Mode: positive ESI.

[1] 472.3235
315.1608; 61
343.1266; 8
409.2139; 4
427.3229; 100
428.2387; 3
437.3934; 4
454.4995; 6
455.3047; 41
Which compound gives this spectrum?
Tentative composition C25H46NO7+. This scan alone may not settle the call. Some main peaks are unassigned, so the spectrum may be mixed. RT 16.0 min.

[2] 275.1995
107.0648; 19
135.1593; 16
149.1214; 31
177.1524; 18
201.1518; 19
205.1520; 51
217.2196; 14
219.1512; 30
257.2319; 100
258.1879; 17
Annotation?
The ion is C18H27O2+. This scan alone may not settle the call. Some main peaks are unassigned, so the spectrum may be mixed. RT 16.0 min.

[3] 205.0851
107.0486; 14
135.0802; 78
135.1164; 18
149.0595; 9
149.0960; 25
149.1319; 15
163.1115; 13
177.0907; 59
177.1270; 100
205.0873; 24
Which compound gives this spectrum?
Mass differences fit CO to 177.0907. Assigned ions: 177.0907 C11H13O2+, 135.0802 C9H11O+. Tentative composition C12H13O3+. RT 16.0 min.

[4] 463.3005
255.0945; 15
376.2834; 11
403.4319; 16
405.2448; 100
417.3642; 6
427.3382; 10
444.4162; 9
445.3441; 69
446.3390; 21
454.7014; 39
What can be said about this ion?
The ion is C25H44NaO6+. This ion alone may not settle the call. Some main peaks are unassigned, so the spectrum may be mixed. RT 16.1 min.

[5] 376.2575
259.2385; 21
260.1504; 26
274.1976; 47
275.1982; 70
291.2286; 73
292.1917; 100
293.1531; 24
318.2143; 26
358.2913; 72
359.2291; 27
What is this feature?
Ion C21H34N3O3+, likely [M+H]+ of C21H33N3O3; structure open. This scan alone may not settle the call. RT 16.1 min.
Structure candidates for C21H33N3O3 [M+H]+, most likely first: CC(C)(C)C(=O)Nc1cc(NC(=O)C(C)(C)C)cc(NC(=O)C(C)(C)C)c1, p=43% | CC(C)(C)C(=O)Nc1ccc(NC(=O)C(C)(C)C)c(NC(=O)C(C)(C)C)c1, p=5% | CCC1C=CCCC2(CC3CCC4CC5(NC(=N2)N34)OC(C)CCC5O)O1, p=3% | other, p=49%

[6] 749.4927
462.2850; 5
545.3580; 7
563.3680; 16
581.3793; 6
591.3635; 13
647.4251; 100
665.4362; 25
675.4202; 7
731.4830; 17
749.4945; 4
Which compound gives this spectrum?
Mass differences fit H2O to 731.4830. Tentative formulas, best first: C44H70NaO8+, score 0.34; C41H69N2O10+, score 0.25. RT 16.2 min.

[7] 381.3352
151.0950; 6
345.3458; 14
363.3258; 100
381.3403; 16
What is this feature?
Mass differences fit H2O to 363.3258. Tentative composition C24H45O3+. This scan alone may not settle the call. RT 16.2 min.

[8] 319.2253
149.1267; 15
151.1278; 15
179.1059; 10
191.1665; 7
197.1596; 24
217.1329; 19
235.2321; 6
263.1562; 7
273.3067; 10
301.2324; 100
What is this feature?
Tentative composition C20H31O3+. Some main peaks are unassigned, so the spectrum may be mixed. RT 16.5 min.

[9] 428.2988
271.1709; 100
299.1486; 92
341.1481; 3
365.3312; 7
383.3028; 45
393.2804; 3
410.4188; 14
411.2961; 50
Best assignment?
Tentative composition C23H42NO6+. RT 16.5 min.

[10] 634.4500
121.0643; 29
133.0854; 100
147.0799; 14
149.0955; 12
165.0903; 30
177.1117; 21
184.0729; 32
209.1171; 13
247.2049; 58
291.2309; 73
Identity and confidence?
Tentative formulas, best first: C33H64NO10+, score 0.64. Under C33H64NO10+: assigned ions: 291.2309 C19H31O2+, 247.2049 C17H27O+, 133.0854 C6H13O3+. RT 16.5 min.

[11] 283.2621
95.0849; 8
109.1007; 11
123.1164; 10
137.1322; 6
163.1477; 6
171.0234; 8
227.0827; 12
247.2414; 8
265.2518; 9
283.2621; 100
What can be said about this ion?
Mass differences fit H2O to 265.2518, 2 H2O to 247.2414. Main product ions: 265.2518 C18H33O+, 247.2414 C18H31+, 137.1322 C10H17+, 123.1164 C9H15+, 109.1007 C8H13+, 95.0849 C7H11+. Ion C18H35O2+, likely [M+H]+ of C18H34O2; structure open. RT 16.6 min.

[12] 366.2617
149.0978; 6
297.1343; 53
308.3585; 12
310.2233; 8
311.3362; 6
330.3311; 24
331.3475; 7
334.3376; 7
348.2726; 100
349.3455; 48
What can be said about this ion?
Tentative composition C21H36NO4+. This scan alone may not settle the call. Some main peaks are unassigned, so the spectrum may be mixed. RT 16.7 min.

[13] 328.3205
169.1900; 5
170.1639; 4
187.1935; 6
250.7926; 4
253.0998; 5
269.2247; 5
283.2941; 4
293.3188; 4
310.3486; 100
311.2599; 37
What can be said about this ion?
Tentative composition C20H42NO2+. Some main peaks are unassigned, so the spectrum may be mixed. RT 16.7 min.

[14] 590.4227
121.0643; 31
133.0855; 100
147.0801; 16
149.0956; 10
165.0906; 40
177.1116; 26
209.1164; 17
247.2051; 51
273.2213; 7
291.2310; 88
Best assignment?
Fragments: 291.2310 C19H31O2+, 247.2051 C17H27O+, 165.0906 C10H13O2+, 121.0643 C8H9O+. [M+NH4]+ of C31H56O9; a weak lead is CCCCCCCCCc1ccc(OCCOCCOCCOCCOCCOCCOCCOCCO)cc1 or something close to it. RT 16.7 min.
Structure candidates for C31H56O9 [M+NH4]+, most likely first: CCCCCCCCCc1ccc(OCCOCCOCCOCCOCCOCCOCCOCCO)cc1, p=24% | CCCCCCC(C)(C)c1ccc(OCCOCCOCCOCCOCCOCCOCCOCCO)cc1, p=6% | CCC(C)CCC(CC)c1ccc(OCCOCCOCCOCCOCCOCCOCCOCCO)cc1, p=4% | CCCCC(CCCC)c1ccc(OCCOCCOCCOCCOCCOCCOCCOCCO)cc1, p=4% | CCCCCC(C)(CC)c1ccc(OCCOCCOCCOCCOCCOCCOCCOCCO)cc1, p=3% | other, p=59%

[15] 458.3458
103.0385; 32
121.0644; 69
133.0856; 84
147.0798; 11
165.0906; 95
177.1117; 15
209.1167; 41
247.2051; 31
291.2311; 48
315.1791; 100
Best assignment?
Fragment formulas: 315.1791 C16H27O6+, 247.2051 C17H27O+, 209.1167 C12H17O3+, 165.0906 C10H13O2+, 121.0644 C8H9O+, 103.0385 C4H7O3+. [M+NH4]+ of C25H44O6; a weak lead is CCCCCCC(C)(C)c1ccc(OCCOCCOCCOCCOCCO)cc1 or something close to it. Class: Benzene and substituted derivatives. RT 16.9 min.
Structure candidates for C25H44O6 [M+NH4]+, most likely first: CCCCCCC(C)(C)c1ccc(OCCOCCOCCOCCOCCO)cc1, p=39% | CCCCCCCCCc1ccc(OCCOCCOCCOCCOCCO)cc1, p=16% | other, p=45%

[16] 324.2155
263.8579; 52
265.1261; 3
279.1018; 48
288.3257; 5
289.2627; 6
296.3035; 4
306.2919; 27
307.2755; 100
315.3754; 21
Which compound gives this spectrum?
Tentative composition C18H30NO4+. Some main peaks are unassigned, so the spectrum may be mixed. RT 16.9 min.

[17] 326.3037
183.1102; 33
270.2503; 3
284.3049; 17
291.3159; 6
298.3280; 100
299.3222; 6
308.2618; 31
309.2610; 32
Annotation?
The ion is C20H40NO2+. Some main peaks are unassigned, so the spectrum may be mixed. RT 17.0 min.

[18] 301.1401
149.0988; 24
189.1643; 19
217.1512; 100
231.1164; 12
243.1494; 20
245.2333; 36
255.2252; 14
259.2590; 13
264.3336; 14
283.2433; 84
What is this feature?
Tentative composition C16H22NaO4+. RT 17.0 min.

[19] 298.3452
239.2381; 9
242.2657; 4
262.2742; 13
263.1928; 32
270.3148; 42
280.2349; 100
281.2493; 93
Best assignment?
Mass differences fit C2H4 to 270.3148. Tentative composition C20H44N+. RT 17.0 min.

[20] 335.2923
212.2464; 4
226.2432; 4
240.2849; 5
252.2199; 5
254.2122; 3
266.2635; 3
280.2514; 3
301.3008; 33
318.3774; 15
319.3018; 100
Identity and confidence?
Tentative composition C22H39O2+. This scan alone may not settle the call. RT 17.1 min.

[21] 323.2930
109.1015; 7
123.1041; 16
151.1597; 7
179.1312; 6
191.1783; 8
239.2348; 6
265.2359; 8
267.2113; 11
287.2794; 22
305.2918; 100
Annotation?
The ion is C21H39O2+. This scan alone may not settle the call. Some main peaks are unassigned, so the spectrum may be mixed. RT 17.1 min.

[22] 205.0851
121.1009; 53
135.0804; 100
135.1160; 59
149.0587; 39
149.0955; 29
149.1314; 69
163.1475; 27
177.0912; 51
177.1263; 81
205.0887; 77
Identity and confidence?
Mass differences fit CO to 177.0912. Main product ions: 135.0804 C9H11O+, 121.1009 C9H13+. Tentative composition C12H13O3+. RT 17.2 min.

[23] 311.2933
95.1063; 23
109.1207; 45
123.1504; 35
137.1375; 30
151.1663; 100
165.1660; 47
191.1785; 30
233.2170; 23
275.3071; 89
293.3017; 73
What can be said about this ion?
Tentative composition C20H39O2+. Some main peaks are unassigned, so the spectrum may be mixed. RT 17.2 min.

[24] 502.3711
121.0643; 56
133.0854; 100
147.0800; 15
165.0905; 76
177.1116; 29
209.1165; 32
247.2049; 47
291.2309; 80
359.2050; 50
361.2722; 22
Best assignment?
Fragment formulas: 359.2050 C18H31O7+, 247.2049 C17H27O+, 209.1165 C12H17O3+, 165.0905 C10H13O2+, 147.0800 C10H11O+, 121.0643 C8H9O+. [M+NH4]+ of C27H48O7; a weak lead is CCCCCCCCCc1ccc(OCCOCCOCCOCCOCCOCCO)cc1 or something close to it. Class: Benzene and substituted derivatives. RT 17.3 min.
Structure candidates for C27H48O7 [M+NH4]+, most likely first: CCCCCCCCCc1ccc(OCCOCCOCCOCCOCCOCCO)cc1, p=37% | CCCCCCC(C)(C)c1ccc(OCCOCCOCCOCCOCCOCCO)cc1, p=29% | CCC(C)CCC(CC)c1ccc(OCCOCCOCCOCCOCCOCCO)cc1, p=4% | other, p=30%

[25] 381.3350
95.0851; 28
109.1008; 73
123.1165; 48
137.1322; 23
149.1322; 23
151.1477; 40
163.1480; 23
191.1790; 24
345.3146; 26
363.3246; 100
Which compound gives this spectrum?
Mass differences fit H2O to 363.3246, 2 H2O to 345.3146. Fragment formulas: 363.3246 C24H43O2+, 123.1165 C9H15+, 109.1008 C8H13+. Ion C24H45O3+, likely [M+H]+ of C24H44O3; structure open. RT 17.4 min.

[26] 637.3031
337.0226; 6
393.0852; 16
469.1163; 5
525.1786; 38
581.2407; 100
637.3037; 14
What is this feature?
Mass differences fit C4H8 to 581.2407. Tentative formulas, best first: C29H49O15+, score 0.78; C27H50NaO15+, score 0.10. The first would be C29H48O15 as [M+H]+. Under C29H49O15+: fragments: 581.2407 C25H41O15+, 525.1786 C21H33O15+, 469.1163 C17H25O15+, 393.0852 C11H21O15+, 337.0226 C7H13O15+. RT 17.4 min.

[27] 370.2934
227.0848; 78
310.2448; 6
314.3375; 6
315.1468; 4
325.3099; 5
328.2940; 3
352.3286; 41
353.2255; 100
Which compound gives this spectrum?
Tentative composition C21H40NO4+. This scan alone may not settle the call. Some main peaks are unassigned, so the spectrum may be mixed. RT 17.5 min.

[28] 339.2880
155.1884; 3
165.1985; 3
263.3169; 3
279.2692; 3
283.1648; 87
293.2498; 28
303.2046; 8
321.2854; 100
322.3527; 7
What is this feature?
The ion is C21H39O3+. This scan alone may not settle the call. Some main peaks are unassigned, so the spectrum may be mixed. RT 17.5 min.

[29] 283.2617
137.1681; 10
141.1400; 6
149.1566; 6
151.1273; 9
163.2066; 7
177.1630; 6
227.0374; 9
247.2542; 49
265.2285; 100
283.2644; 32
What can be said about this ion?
Tentative composition C18H35O2+. Some main peaks are unassigned, so the spectrum may be mixed. RT 17.8 min.

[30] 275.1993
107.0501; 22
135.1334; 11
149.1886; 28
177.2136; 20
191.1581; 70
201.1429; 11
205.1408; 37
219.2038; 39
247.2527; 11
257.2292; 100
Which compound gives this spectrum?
The ion is C18H27O2+. This scan alone may not settle the call. Some main peaks are unassigned, so the spectrum may be mixed. RT 17.8 min.

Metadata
Sample origin: Homo sapiens
Mass spectrometer: LTQ Orbitrap Velos
Study design: Primary human microvascular endothelial cells were infected with icMERS-CoV or mock-treated, and lipids were profiled over a 0 to 48 h time course. The design compares infected cells with time-matched mock controls to capture the host lipidome response.
Extract: MPLEx chloroform phase (lipids)
Material: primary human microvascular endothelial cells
Treatment: icMERS-CoV infection
Method: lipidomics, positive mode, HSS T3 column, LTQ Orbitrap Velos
Time: 12 h
Dataset: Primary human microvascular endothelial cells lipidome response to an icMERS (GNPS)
